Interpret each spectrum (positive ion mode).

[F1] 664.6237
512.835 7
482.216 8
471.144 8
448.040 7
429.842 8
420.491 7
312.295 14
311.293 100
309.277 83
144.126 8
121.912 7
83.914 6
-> Formula candidates: C42H82NO4+ (41% of fragment height). Eluted at 825 s.

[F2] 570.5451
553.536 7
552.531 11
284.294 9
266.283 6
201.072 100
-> Losses from the precursor: H2O to 552.531. Main product ions: 552.531 C35H70NO3+, 284.294 C18H38NO+, 266.283 C18H36N+. Tentative composition C35H72NO4+. Some main peaks are unassigned, so the spectrum may be mixed. Eluted at 832 s.

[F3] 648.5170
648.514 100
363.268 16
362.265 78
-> Tentative composition C37H71NNaO6+. (p = 0.52). Eluted at 829 s.

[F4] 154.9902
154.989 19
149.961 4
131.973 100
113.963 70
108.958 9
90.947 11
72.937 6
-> Likely inorganic or metal-containing ion. (p = 0.80). Eluted at 839 s.

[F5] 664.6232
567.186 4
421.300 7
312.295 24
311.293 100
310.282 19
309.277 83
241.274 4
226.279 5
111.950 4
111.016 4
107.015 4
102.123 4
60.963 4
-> Formula candidates: C42H82NO4+ (40% of fragment height). Eluted at 826 s.

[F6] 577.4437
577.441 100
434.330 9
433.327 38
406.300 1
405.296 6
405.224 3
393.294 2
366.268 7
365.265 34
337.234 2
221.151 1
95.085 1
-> Assigned ions: 433.327 C25H46NaO4+, 405.296 C23H42NaO4+, 365.265 C20H38NaO4+. C33H62NaO6+; most likely C33H62O6 as [M+Na]+. No structure assigned. Likely class: Glycerolipids. (p = 0.75). Eluted at 828 s.

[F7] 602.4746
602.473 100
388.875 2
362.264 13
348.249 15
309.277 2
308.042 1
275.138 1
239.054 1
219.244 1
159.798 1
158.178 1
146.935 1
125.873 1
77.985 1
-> Tentative composition C35H65NNaO5+. A better scan would help confirm this. (p = 0.77). Eluted at 828 s.
Possible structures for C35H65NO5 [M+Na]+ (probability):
- COC(=O)CNC(=O)CC(CCCCCCCCCCCC(C)C)OC(=O)CCC=CCCCCCCCC(C)C (31%)
- none of these (69%)

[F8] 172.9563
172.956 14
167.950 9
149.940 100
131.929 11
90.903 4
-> Likely inorganic or metal-containing ion. (p = 0.80). Eluted at 839 s.

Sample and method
Source given for the study: environmental samples
Mass spectrometer: LTQ Orbitrap Elite
Study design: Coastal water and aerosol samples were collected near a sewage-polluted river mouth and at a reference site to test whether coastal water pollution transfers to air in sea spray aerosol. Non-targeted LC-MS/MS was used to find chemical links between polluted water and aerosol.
Sample: material: seawater or river water, PPL solid-phase extract
Data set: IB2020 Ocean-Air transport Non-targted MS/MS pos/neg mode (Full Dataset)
